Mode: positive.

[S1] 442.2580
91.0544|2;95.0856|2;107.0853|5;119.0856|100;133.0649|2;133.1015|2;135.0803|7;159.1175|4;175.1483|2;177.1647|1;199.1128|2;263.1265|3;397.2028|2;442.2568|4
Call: Low-mass fragments fit 119.0856 C9H11+, 107.0853 C8H11+. Formula candidates: C26H36NO5+ (score 0.35, explains 90%). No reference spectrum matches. tR 5.3 min.

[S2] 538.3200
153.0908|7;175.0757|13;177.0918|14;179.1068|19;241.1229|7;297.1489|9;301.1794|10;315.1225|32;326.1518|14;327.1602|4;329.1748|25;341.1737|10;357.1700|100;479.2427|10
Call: Tentatively COc1cc(C(C)C)c(Oc2c(C)c(OC)cc(C(C)C)c2OC2=C(C)C(=O)C=C(C(C)C)C2=O)cc1C or a related isomer (C32H40O6, [M+NH4]+). tR 5.7 min.
Ranked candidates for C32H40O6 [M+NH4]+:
- COc1cc(C(C)C)c(Oc2c(C)c(OC)cc(C(C)C)c2OC2=C(C)C(=O)C=C(C(C)C)C2=O)cc1C 0.40
- not listed 0.60
Annotated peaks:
- 479.2427 = C29H35O6+ (C3H9N lost)
- 357.1700 = C21H25O5+
- 341.1737 = C21H25O4+
- 329.1748 = C20H25O4+
- 327.1602 = C20H23O4+
- 326.1518 = C20H22O4+•
- 315.1225 = C18H19O5+
- 301.1794 = C19H25O3+
- 297.1489 = C19H21O3+
- 241.1229 = C16H17O2+
- 179.1068 = C11H15O2+
- 177.0918 = C11H13O2+
- 175.0757 = C11H11O2+
- 153.0908 = C9H13O2+

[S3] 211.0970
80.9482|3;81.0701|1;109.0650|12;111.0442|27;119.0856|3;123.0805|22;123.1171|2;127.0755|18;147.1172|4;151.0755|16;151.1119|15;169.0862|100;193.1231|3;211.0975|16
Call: Ion C11H15O4+, likely [M+H]+ of C11H14O4; structure open. tR 2.3 min.
Annotated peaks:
- 211.0975 = C11H15O4+ (precursor)
- 169.0862 = C9H13O3+ (C2H2O lost)
- 151.0755 = C9H11O2+ (C2H4O2 lost)
- 127.0755 = C7H11O2+ (C4H4O2 lost)
- 123.0805 = C8H11O+ (C3H4O3 lost)
- 111.0442 = C6H7O2+
- 109.0650 = C7H9O+

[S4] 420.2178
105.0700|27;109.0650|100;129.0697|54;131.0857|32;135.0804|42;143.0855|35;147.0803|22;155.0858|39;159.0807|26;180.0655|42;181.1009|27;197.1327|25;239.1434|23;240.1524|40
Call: Best ion formula, uncertain: C26H30NO4+. tR 5.0 min.
Annotated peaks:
- 240.1524 = C17H20O+•
- 239.1434 = C17H19O+
- 197.1327 = C15H17+
- 181.1009 = C14H13+
- 180.0655 = C9H10NO3+
- 159.0807 = C11H11O+
- 155.0858 = C12H11+
- 147.0803 = C10H11O+
- 143.0855 = C11H11+
- 135.0804 = C9H11O+
- 131.0857 = C10H11+
- 129.0697 = C10H9+
- 109.0650 = C7H9O+
- 105.0700 = C8H9+

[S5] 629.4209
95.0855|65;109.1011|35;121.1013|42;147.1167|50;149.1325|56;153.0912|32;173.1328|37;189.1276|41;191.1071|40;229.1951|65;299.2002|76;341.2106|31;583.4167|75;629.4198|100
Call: Best ion formula, uncertain: C41H57O5+. tR 6.0 min.
Annotated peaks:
- 629.4198 = C41H57O5+ (precursor)
- 583.4167 = C40H55O3+ (CH2O2 lost)
- 341.2106 = C22H29O3+
- 299.2002 = C20H27O2+
- 229.1951 = C17H25+
- 191.1071 = C12H15O2+
- 189.1276 = C13H17O+
- 173.1328 = C13H17+
- 153.0912 = C9H13O2+
- 149.1325 = C11H17+
- 147.1167 = C11H15+
- 121.1013 = C9H13+
- 109.1011 = C8H13+
- 95.0855 = C7H11+

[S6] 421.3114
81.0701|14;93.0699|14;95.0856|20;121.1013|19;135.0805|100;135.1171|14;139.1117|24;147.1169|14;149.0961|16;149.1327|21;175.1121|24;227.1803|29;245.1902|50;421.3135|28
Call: Best ion formula, uncertain: C29H41O2+. tR 5.6 min.
Annotated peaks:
- 421.3135 = C29H41O2+ (precursor)
- 245.1902 = C17H25O+
- 227.1803 = C17H23+
- 175.1121 = C12H15O+
- 149.1327 = C11H17+
- 149.0961 = C10H13O+
- 147.1169 = C11H15+
- 139.1117 = C9H15O+
- 135.1171 = C10H15+
- 135.0805 = C9H11O+
- 121.1013 = C9H13+
- 95.0856 = C7H11+
- 93.0699 = C7H9+
- 81.0701 = C6H9+

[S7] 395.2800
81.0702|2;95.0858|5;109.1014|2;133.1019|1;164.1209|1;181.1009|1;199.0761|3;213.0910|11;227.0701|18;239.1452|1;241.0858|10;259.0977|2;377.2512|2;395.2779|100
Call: Best ion formula, uncertain: C21H40NaO5+. Another ion of the same compound would help confirm this. tR 5.3 min.

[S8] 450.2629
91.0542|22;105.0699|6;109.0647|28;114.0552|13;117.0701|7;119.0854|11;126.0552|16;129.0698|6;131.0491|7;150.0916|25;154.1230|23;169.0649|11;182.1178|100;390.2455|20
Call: Best ion formula, uncertain: C28H36NO4+. tR 5.3 min.
Annotated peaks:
- 390.2455 = C26H32NO2+ (C2H4O2 lost)
- 182.1178 = C10H16NO2+
- 169.0649 = C12H9O+
- 154.1230 = C9H16NO+
- 150.0916 = C9H12NO+
- 131.0491 = C9H7O+
- 129.0698 = C10H9+
- 126.0552 = C6H8NO2+
- 119.0854 = C9H11+
- 117.0701 = C9H9+
- 114.0552 = C5H8NO2+
- 109.0647 = C7H9O+
- 105.0699 = C8H9+
- 91.0542 = C7H7+

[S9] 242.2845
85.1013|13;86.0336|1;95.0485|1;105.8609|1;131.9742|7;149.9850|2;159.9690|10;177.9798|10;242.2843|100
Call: Best ion formula, uncertain: C16H36N+. tR 5.3 min.

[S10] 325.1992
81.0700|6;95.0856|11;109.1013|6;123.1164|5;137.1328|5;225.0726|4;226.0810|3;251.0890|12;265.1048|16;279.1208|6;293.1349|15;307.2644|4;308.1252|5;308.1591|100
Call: Ion formula C16H30NaO5+; adduct and structure open. Another ion of the same compound would help confirm this. tR 5.5 min.

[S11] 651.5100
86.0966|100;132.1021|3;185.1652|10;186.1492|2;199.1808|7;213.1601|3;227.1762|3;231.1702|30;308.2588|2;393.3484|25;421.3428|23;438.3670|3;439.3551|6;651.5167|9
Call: Ion C36H67N4O6+, likely [M+H]+ of C36H66N4O6; structure open. Likely class: Peptidomimetics. tR 5.8 min.
Annotated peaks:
- 439.3551 = C25H47N2O4+
- 421.3428 = C25H45N2O3+
- 393.3484 = C24H45N2O2+
- 231.1702 = C11H23N2O3+
- 199.1808 = C11H23N2O+
- 185.1652 = C10H21N2O+
- 86.0966 = C5H12N+

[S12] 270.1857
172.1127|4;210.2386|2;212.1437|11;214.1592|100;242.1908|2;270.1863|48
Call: Ion C18H24NO+, likely [M+H]+ of C18H23NO; structure open. Likely class: Indoles and derivatives. tR 5.4 min.
Annotated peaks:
- 270.1863 = C18H24NO+ (precursor)
- 214.1592 = C15H20N+ (C3H4O lost)
- 212.1437 = C15H18N+ (C3H6O lost)

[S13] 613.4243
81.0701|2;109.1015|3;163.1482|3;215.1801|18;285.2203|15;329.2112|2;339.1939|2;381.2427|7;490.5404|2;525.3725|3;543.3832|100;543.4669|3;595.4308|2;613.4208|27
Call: Formula candidates: C34H62O7P+ (score 0.50, explains 81%); C41H57O4+ (score 0.09, explains 81%). Top candidate: [M+H]+ of C34H61O7P. If C34H62O7P+: main product ions: 543.3832 C30H56O6P+, 381.2427 C18H38O6P+, 285.2203 C20H29O+, 215.1801 C16H23+. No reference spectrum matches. tR 6.8 min.

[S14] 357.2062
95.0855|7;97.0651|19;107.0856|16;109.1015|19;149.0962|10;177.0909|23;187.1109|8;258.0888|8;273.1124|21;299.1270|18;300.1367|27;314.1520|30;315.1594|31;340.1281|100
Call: Losses from the precursor: C3H6 to 315.1594. Low-mass fragments fit 109.1015 C8H13+, 107.0856 C8H11+, 95.0855 C7H11+. Formula: undetermined. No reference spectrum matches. tR 5.5 min.

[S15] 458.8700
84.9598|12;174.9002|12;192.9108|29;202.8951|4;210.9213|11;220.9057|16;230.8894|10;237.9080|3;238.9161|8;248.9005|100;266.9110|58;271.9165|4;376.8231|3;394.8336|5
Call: Reads as inorganic or metal-containing ion. tR 7.8 min.

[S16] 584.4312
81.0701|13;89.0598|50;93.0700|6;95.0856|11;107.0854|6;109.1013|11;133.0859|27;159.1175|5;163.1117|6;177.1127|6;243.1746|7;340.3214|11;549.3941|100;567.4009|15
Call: Best ion formula, uncertain: C36H58NO5+. tR 5.7 min.
Annotated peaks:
- 567.4009 = C36H55O5+ (NH3 lost)
- 549.3941 = C36H53O4+ (H2O + NH3 lost)
- 340.3214 = C21H42NO2+
- 243.1746 = C17H23O+
- 163.1117 = C11H15O+
- 159.1175 = C12H15+
- 109.1013 = C8H13+
- 107.0854 = C8H11+
- 95.0856 = C7H11+
- 93.0700 = C7H9+
- 81.0701 = C6H9+

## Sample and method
Organisms in the study include: Pseudomonas, Bacillus, Melon
MS platform: Q Exactive
Treatment: Bacillus FZB42
Material: soil
Title: bacterized plants
